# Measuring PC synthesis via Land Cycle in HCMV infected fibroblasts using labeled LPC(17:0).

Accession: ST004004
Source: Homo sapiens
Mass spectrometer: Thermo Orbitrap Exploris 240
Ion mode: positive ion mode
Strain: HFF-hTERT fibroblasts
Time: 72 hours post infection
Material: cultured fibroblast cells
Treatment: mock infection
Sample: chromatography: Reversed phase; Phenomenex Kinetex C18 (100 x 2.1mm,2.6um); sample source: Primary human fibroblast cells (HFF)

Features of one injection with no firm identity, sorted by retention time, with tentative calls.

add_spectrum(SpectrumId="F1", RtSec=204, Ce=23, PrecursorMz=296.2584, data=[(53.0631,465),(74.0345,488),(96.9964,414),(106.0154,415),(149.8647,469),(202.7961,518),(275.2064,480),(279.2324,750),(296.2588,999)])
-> Best ion formula, uncertain: C18H34NO2+. Much of the strong signal is not assigned to this ion.

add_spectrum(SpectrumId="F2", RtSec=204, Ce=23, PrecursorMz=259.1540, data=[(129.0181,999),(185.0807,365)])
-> C13H23O5+; most likely C13H22O5 as [M+H]+. No structure assigned. This scan alone may not settle the call.
Peak formulas, by exact mass: m/z 129.0181 C5H5O4+ | m/z 185.0807 C9H13O4+ (C4H10O lost)
Possible structures for C13H22O5 [M+H]+ (probability): dibutyl 3-oxopentanedioate, CCCCOC(=O)CC(=O)CC(=O)OCCCC (7%) | dibutyl 2-acetylpropanedioate, CCCCOC(=O)C(C(C)=O)C(=O)OCCCC (4%) | something else (89%)

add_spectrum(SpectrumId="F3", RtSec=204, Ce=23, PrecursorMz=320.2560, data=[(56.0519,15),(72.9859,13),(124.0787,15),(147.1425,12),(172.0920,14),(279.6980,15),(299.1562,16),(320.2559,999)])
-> Composition C18H35NNaO2+; not identified further. Another ion of the same compound would help confirm this.

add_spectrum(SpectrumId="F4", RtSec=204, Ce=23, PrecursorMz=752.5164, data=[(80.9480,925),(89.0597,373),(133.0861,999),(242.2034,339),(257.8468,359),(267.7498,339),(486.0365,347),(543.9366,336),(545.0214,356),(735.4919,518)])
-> Composition C38H74NO13+; not identified further. This scan alone may not settle the call. Much of the strong signal is not assigned to this ion.

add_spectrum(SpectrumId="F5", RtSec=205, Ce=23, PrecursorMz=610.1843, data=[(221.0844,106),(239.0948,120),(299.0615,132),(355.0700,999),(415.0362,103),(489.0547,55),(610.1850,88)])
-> Reads as siloxane background ion.

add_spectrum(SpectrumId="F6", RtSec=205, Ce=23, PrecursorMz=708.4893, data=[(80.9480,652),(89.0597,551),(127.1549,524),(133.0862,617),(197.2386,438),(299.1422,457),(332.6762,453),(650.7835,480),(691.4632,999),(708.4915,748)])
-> C36H70NO12+; most likely C36H66O12 as [M+NH4]+. No structure assigned. This scan alone may not settle the call.
Peak formulas, by exact mass: m/z 89.0597 C4H9O2+ | m/z 133.0862 C6H13O3+ | m/z 299.1422 C22H19O+ | m/z 691.4632 C36H67O12+ (NH3 lost) | m/z 708.4915 C36H70NO12+ (precursor)
Possible structures for C36H66O12 [M+NH4]+ (probability): Octoxynol-11, CC(C)(C)CC(C)(C)c1ccc(OCCOCCOCCOCCOCCOCCOCCOCCOCCOCCOCCO)cc1 (46%) | CCCCCCCCc1ccc(OCCOCCOCCOCCOCCOCCOCCOCCOCCOCCOCCO)cc1 (10%) | something else (44%)

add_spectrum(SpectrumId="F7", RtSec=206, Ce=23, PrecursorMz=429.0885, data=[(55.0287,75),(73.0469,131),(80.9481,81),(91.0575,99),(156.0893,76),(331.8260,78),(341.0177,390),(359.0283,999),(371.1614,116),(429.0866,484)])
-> Reads as siloxane background ion.

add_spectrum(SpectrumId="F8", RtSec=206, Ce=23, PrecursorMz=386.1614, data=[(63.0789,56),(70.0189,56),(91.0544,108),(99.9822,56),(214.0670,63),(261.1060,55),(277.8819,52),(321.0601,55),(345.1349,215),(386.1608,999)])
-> Best ion formula, uncertain: C22H20N5O2+. This scan alone may not settle the call.

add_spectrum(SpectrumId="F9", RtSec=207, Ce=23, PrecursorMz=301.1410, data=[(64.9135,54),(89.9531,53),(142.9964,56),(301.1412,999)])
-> Best ion formula, uncertain: C16H22NaO4+. This scan alone may not settle the call.

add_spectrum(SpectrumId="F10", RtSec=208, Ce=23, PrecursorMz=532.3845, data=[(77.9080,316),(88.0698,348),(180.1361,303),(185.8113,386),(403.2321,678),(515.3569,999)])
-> [M+NH4]+ of C28H50O8; best candidate, uncertain: CC(C)(C)CC(C)(C)c1ccc(OCCOCCOCCOCCOCCOCCOCCO)cc1. This scan alone may not settle the call.
Peak formulas, by exact mass: m/z 403.2321 C20H35O8+ | m/z 515.3569 C28H51O8+ (NH3 lost)
Possible structures for C28H50O8 [M+NH4]+ (probability): CC(C)(C)CC(C)(C)c1ccc(OCCOCCOCCOCCOCCOCCOCCO)cc1 (62%) | CCCCCC(C)(C)c1ccc(OCCOCCOCCOCCOCCOCCOCCO)cc1 (4%) | something else (34%)

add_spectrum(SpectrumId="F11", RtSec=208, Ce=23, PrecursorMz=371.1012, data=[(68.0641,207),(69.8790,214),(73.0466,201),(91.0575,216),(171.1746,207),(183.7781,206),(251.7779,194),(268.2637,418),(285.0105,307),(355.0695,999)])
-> Reads as siloxane background ion. This scan alone may not settle the call.

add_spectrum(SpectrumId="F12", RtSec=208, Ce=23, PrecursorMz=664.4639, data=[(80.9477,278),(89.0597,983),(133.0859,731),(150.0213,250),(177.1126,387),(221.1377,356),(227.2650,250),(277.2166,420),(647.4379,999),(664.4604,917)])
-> [M+NH4]+ of C34H62O11; best candidate, uncertain: Oxtoxynol-10, CC(C)(C)CC(C)(C)c1ccc(OCCOCCOCCOCCOCCOCCOCCOCCOCCOCCO)cc1. Class: Benzene and substituted derivatives.
Peak formulas, by exact mass: m/z 89.0597 C4H9O2+ | m/z 133.0859 C6H13O3+ | m/z 177.1126 C8H17O4+ | m/z 221.1377 C10H21O5+ | m/z 277.2166 C18H29O2+ | m/z 647.4379 C34H63O11+ (NH3 lost) | m/z 664.4604 C34H66NO11+ (precursor)
Possible structures for C34H62O11 [M+NH4]+ (probability): Oxtoxynol-10, CC(C)(C)CC(C)(C)c1ccc(OCCOCCOCCOCCOCCOCCOCCOCCOCCOCCO)cc1 (57%) | CCCCCCCCc1ccc(OCCOCCOCCOCCOCCOCCOCCOCCOCCOCCO)cc1 (6%) | CCCCCC(C)(C)c1ccc(OCCOCCOCCOCCOCCOCCOCCOCCOCCOCCO)cc1 (4%) | CC(C)(C)c1ccc(OCCOCCOCCOCCOCCOCCOCCOCCOCCOCCO)c(C(C)(C)C)c1 (3%) | something else (30%)

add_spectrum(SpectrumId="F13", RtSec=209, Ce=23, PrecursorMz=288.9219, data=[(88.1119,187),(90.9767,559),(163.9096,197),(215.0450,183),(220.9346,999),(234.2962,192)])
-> Reads as inorganic or metal-containing ion.

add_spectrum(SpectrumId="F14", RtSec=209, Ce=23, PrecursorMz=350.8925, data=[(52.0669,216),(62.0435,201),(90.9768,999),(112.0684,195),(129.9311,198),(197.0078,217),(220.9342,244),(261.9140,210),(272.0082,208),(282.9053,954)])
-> Reads as inorganic or metal-containing ion. This scan alone may not settle the call.

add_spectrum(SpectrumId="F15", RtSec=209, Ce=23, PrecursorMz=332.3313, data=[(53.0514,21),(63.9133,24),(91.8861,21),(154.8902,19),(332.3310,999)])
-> Best ion formula, uncertain: C23H42N+.

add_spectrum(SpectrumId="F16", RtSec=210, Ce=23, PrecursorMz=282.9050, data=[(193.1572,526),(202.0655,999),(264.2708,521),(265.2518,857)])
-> Best ion formula, uncertain: C8H5KO3PS2+. This scan alone may not settle the call. The spectrum may be mixed.

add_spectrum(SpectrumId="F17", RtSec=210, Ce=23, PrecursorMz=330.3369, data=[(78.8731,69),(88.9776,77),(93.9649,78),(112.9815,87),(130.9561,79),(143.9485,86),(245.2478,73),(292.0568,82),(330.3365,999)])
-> Best ion formula, uncertain: C20H44NO2+.

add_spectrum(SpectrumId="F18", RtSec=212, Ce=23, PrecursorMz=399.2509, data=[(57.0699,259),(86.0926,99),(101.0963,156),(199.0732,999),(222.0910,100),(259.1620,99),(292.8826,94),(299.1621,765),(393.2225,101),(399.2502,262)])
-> Likely Tri(butoxyethyl)phosphate, CCCCOCCOP(=O)(OCCOCCCC)OCCOCCCC (C18H39O7P, [M+H]+). Class: Organic phosphoric acids and derivatives.
Peak formulas, by exact mass: m/z 57.0699 C4H9+ (piece *CCCC) | m/z 101.0963 C6H13O+ (piece *CCOCCCC) | m/z 199.0732 C6H16O5P+ | m/z 299.1621 C12H28O6P+ (piece *OP(=O)(OCCOCCCC)OCCOCCCC) | m/z 399.2502 C18H40O7P+ (precursor)
Possible structures for C18H39O7P [M+H]+ (probability): Tri(butoxyethyl)phosphate, CCCCOCCOP(=O)(OCCOCCCC)OCCOCCCC (89%) | something else (11%)

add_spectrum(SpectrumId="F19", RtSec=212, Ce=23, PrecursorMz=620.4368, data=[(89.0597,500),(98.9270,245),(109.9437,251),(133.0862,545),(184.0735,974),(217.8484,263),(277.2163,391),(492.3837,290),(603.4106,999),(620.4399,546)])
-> Precursor loses NH3 to 603.4106.

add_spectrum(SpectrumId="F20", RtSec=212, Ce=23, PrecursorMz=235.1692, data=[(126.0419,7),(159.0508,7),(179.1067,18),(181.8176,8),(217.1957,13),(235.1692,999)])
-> Best ion formula, uncertain: C15H23O2+.

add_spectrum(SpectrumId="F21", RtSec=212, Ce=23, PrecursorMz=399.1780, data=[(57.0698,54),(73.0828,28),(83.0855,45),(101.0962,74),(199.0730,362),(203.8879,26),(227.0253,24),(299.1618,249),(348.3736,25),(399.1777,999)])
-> Best ion formula, uncertain: C21H28NaO6+. This scan alone may not settle the call. The spectrum may be mixed.
Peak formulas, by exact mass: m/z 57.0698 C4H9+ | m/z 83.0855 C6H11+ | m/z 101.0962 C6H13O+ | m/z 199.0730 C11H12NaO2+ | m/z 299.1618 C17H24NaO3+ | m/z 399.1777 C21H28NaO6+ (precursor)

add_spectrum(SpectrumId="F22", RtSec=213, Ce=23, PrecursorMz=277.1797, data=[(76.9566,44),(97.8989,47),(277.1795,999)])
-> Best ion formula, uncertain: C17H25O3+. This scan alone may not settle the call.

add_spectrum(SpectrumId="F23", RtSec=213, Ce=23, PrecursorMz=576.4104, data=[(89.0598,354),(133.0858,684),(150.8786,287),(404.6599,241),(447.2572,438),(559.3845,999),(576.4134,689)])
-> Likely Anapoe-X-114, CC(C)(C)CC(C)(C)c1ccc(OCCOCCOCCOCCOCCOCCOCCOCCO)cc1 (C30H54O9, [M+NH4]+). Class: Benzene and substituted derivatives.
Peak formulas, by exact mass: m/z 89.0598 C4H9O2+ (piece *CCOCCO) | m/z 133.0858 C6H13O3+ (piece *CCOCCOCCO) | m/z 559.3845 C30H55O9+ (NH3 lost) | m/z 576.4134 C30H58NO9+ (precursor)
Possible structures for C30H54O9 [M+NH4]+ (probability): Anapoe-X-114, CC(C)(C)CC(C)(C)c1ccc(OCCOCCOCCOCCOCCOCCOCCOCCO)cc1 (70%) | CCCCCCCCc1ccc(OCCOCCOCCOCCOCCOCCOCCOCCO)cc1 (5%) | something else (25%)

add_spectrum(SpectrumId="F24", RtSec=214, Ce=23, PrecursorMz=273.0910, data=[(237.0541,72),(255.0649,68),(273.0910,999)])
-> Best ion formula, uncertain: C19H13O2+. This scan alone may not settle the call.

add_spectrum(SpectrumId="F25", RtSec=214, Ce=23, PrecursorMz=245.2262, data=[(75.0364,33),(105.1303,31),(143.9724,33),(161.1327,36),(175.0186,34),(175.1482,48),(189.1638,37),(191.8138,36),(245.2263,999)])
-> Best ion formula, uncertain: C18H29+. This scan alone may not settle the call.

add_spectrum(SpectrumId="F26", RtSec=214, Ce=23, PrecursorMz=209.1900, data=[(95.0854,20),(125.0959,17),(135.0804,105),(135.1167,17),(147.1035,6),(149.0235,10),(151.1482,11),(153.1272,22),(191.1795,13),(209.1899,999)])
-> Best ion formula, uncertain: C14H25O+. This scan alone may not settle the call.

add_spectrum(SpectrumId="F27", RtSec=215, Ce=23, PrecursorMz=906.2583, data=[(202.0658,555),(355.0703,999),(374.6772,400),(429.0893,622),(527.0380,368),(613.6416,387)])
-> Reads as siloxane background ion. This scan alone may not settle the call.

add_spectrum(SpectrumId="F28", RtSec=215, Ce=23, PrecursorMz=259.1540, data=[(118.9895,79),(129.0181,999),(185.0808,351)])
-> C13H23O5+; most likely C13H22O5 as [M+H]+. No structure assigned. This scan alone may not settle the call.
Peak formulas, by exact mass: m/z 129.0181 C5H5O4+ | m/z 185.0808 C9H13O4+ (C4H10O lost)
Possible structures for C13H22O5 [M+H]+ (probability): dibutyl 3-oxopentanedioate, CCCCOC(=O)CC(=O)CC(=O)OCCCC (7%) | dibutyl 2-acetylpropanedioate, CCCCOC(=O)C(C(C)=O)C(=O)OCCCC (4%) | something else (89%)

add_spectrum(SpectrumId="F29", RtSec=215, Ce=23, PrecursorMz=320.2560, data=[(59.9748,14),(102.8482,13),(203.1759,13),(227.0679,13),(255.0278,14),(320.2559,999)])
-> Best ion formula, uncertain: C18H35NNaO2+. Another ion of the same compound would help confirm this.

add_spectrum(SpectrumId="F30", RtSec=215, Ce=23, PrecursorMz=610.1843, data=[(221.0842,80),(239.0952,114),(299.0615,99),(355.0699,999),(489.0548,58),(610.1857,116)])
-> Reads as siloxane background ion.

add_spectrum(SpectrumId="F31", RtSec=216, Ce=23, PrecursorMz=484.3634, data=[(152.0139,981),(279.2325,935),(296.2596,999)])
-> Best ion formula, uncertain: C27H50NO6+. The spectrum may be mixed.

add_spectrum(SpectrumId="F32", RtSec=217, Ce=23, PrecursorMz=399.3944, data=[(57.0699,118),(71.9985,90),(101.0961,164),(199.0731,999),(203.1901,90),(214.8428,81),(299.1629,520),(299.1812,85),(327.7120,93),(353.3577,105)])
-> No annotation. The spectrum may be mixed.

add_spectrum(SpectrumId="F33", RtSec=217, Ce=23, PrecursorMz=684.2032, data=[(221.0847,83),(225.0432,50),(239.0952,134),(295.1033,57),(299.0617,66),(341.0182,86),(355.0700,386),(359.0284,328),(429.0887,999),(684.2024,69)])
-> Reads as siloxane background ion.

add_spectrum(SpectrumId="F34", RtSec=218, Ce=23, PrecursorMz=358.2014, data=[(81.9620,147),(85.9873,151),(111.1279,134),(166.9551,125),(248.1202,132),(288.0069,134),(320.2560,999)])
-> Best ion formula, uncertain: C21H28NO4+. This scan alone may not settle the call. Much of the strong signal is not assigned to this ion.
